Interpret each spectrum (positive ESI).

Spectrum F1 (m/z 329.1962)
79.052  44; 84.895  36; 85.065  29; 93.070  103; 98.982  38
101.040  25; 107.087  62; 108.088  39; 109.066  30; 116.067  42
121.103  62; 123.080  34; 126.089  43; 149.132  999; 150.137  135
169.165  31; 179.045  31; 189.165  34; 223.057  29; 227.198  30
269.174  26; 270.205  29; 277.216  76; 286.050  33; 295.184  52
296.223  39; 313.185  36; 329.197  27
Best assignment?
Ion C17H29O6+, likely [M+H]+ of C17H28O6; structure open. A better scan would help confirm this. Estimated probability 0.88. Retention time: 5.2 min.

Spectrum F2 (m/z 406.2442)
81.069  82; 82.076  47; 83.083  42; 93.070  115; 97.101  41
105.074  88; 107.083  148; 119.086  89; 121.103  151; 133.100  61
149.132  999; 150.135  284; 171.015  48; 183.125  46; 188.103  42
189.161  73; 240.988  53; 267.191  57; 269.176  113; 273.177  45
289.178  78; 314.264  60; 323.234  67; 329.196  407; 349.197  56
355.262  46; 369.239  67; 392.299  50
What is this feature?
Tentative composition C19H36NO8+. A better scan would help confirm this. Estimated probability 0.89. Retention time: 5.2 min.

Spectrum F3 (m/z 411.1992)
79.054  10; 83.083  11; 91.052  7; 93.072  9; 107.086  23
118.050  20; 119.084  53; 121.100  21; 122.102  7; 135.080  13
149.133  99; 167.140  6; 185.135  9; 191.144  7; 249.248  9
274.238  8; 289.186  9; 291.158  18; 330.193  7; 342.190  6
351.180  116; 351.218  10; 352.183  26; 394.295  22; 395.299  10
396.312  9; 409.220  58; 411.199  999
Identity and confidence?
Tentative composition C19H32NaO8+. A better scan would help confirm this. Estimated probability 0.82. Retention time: 5.2 min.

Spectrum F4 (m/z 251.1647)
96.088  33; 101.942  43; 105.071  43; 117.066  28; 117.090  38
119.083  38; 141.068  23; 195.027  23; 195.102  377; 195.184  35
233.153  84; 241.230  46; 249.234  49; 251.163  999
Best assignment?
Main product ions: 233.153 C15H21O2+, 195.102 C11H15O3+. Ion C15H23O3+, likely [M+H]+ of C15H22O3; structure open. Estimated probability 0.72. Retention time: 5.2 min.

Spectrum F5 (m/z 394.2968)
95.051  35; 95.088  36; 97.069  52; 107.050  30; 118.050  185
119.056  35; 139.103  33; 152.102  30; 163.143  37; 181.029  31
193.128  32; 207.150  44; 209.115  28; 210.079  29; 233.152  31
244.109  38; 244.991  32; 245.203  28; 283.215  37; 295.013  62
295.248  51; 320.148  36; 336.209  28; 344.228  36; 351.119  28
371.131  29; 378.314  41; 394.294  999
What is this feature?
Tentative composition C23H40NO4+. A better scan would help confirm this. Retention time: 5.2 min.

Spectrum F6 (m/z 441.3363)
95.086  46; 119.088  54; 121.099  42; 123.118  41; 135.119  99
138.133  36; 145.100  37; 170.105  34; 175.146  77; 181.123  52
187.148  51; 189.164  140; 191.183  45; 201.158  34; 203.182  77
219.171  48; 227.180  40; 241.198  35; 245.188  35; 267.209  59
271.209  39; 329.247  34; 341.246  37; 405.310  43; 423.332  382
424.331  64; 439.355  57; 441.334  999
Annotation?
Fragments: 267.209 C20H27+, 189.164 C14H21+, 187.148 C14H19+, 181.123 C11H17O2+, 123.118 C9H15+, 95.086 C7H11+. The ion is C29H45O3+. Retention time: 5.2 min.

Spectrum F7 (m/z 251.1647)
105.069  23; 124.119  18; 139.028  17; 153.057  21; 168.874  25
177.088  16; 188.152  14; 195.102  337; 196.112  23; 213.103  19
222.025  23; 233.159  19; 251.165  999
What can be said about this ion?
[M+H]+ of C15H22O3; best candidate, uncertain: 3,5-Di-Tert-Butyl-4-Hydroxybenzoic Acid, CC(C)(C)c1cc(C(=O)O)cc(C(C)(C)C)c1O. Likely class: Benzene and substituted derivatives. A better scan would help confirm this. Estimated probability 0.67. Retention time: 5.2 min.
Chance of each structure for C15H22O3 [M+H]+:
- 3,5-Di-Tert-Butyl-4-Hydroxybenzoic Acid, CC(C)(C)c1cc(C(=O)O)cc(C(C)(C)C)c1O, p=0.67
- not listed, p=0.33

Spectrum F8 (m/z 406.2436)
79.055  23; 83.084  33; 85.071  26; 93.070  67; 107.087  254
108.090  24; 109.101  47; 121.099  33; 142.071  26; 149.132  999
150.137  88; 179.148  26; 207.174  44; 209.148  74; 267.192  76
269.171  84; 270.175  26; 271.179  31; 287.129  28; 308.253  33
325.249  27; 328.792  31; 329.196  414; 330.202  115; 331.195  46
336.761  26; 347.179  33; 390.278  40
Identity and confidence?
Tentative composition C19H36NO8+. A better scan would help confirm this. Estimated probability 0.89. Retention time: 5.2 min.

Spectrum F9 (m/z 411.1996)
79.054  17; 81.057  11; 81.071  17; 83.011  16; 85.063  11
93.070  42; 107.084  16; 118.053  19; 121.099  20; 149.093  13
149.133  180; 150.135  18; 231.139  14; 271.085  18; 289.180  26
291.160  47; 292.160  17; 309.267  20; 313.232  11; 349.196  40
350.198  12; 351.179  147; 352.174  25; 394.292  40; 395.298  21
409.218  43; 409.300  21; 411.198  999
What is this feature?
Fragment formulas: 291.160 C17H23O4+, 149.133 C11H17+, 93.070 C7H9+. Tentative composition C19H32NaO8+. Estimated probability 0.60. Retention time: 5.3 min.

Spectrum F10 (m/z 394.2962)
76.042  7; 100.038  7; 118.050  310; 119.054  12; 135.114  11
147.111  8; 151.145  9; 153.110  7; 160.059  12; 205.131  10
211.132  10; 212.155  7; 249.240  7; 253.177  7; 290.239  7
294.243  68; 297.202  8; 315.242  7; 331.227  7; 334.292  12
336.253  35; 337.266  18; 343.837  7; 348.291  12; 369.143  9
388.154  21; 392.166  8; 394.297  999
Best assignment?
Assigned ions: 294.243 C18H32NO2+, 118.050 C4H8NO3+. Tentative composition C23H40NO4+. Estimated probability 0.77. Retention time: 5.3 min.

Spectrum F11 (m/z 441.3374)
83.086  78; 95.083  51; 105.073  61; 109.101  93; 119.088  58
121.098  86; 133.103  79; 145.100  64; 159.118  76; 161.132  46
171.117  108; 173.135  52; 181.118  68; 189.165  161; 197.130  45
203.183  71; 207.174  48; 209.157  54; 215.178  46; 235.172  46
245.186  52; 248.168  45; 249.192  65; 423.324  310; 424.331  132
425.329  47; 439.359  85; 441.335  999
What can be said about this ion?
Main product ions: 423.324 C29H43O2+, 171.117 C13H15+. The ion is C29H45O3+. Retention time: 5.3 min.

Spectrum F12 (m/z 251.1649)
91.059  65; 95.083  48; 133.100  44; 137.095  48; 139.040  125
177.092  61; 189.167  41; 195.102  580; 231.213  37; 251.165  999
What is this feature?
Fragments: 195.102 C11H15O3+, 177.092 C11H13O2+, 137.095 C9H13O+. [M+H]+ of C15H22O3; best candidate, uncertain: 3,5-Di-Tert-Butyl-4-Hydroxybenzoic Acid, CC(C)(C)c1cc(C(=O)O)cc(C(C)(C)C)c1O. Likely class: Benzene and substituted derivatives. Estimated probability 0.55. Retention time: 5.3 min.
Chance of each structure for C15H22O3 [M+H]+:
- 3,5-Di-Tert-Butyl-4-Hydroxybenzoic Acid, CC(C)(C)c1cc(C(=O)O)cc(C(C)(C)C)c1O, p=0.55
- not listed, p=0.45

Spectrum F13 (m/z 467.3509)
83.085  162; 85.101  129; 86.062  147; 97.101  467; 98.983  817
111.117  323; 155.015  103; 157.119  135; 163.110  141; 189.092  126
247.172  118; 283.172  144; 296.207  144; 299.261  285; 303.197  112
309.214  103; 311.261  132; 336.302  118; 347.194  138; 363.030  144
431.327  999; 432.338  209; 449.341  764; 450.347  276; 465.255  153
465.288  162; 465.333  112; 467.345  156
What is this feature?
Fragment formulas: 449.341 C31H45O2+, 111.117 C8H15+, 97.101 C7H13+. Tentative composition C31H47O3+. Retention time: 5.3 min.

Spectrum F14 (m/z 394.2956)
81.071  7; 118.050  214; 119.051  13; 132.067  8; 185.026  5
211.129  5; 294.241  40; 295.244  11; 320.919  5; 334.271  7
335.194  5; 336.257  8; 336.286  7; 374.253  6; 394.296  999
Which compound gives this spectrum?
Tentative composition C23H40NO4+. A better scan would help confirm this. Estimated probability 0.82. Retention time: 5.3 min.

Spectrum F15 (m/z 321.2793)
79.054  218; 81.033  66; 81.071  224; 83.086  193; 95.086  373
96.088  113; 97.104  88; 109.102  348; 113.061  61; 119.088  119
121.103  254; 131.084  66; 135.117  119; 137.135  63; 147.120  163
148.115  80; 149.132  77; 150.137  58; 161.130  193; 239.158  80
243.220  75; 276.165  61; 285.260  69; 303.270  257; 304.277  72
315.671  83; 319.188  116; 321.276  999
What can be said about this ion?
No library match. Ranked ion formulas (unconfirmed): C21H37O2+ (45% of fragment height). The first would be C21H36O2 as [M+H]+. Assuming C21H37O2+: assigned ions: 303.270 C21H35O+, 109.102 C8H13+, 95.086 C7H11+, 79.054 C6H7+. Precursor loses H2O to 303.270. Retention time: 5.3 min.

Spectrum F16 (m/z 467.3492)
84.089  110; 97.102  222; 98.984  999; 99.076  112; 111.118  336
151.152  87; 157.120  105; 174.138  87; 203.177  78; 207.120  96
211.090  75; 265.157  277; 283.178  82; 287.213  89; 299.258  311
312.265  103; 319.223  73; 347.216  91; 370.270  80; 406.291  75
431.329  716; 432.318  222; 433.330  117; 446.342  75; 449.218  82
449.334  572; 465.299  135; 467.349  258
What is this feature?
Assigned ions: 431.329 C24H48O4P+, 98.984 H4O4P+. Tentative composition C24H52O6P+. Estimated probability 0.60. Retention time: 5.3 min.

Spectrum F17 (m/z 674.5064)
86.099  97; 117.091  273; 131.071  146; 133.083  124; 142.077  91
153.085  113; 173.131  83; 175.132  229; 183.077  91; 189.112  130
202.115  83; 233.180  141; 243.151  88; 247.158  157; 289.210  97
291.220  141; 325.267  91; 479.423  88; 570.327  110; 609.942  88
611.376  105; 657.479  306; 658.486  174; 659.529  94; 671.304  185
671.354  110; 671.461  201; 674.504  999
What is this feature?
The ion is C33H72NO12+. A better scan would help confirm this. Retention time: 5.3 min.

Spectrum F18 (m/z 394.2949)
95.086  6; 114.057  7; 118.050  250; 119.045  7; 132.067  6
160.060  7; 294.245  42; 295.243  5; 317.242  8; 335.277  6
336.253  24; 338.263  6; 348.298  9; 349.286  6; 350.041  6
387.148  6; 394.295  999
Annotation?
Tentative composition C23H40NO4+. A better scan would help confirm this. Estimated probability 0.82. Retention time: 5.3 min.

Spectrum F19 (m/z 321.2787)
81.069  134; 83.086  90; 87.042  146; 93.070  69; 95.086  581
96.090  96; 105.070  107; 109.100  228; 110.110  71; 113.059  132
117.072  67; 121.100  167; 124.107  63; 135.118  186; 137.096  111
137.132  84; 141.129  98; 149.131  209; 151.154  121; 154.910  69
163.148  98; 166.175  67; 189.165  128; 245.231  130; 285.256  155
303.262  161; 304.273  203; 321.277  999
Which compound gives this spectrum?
Fragments: 135.118 C10H15+, 121.100 C9H13+, 95.086 C7H11+, 81.069 C6H9+. Ion C21H37O2+, likely [M+H]+ of C21H36O2; structure open. Estimated probability 0.84. Retention time: 5.3 min.

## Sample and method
Organism: Homo sapiens
MS platform: maXis
Study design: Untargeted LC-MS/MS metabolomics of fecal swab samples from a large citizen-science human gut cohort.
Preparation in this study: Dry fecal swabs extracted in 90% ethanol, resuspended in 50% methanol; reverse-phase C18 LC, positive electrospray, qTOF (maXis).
Material: feces
Extract: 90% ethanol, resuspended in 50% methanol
Clinical group: unhealthy (not otherwise specified)
Dataset: AmericanGut3K dataset
Tags: Fecal
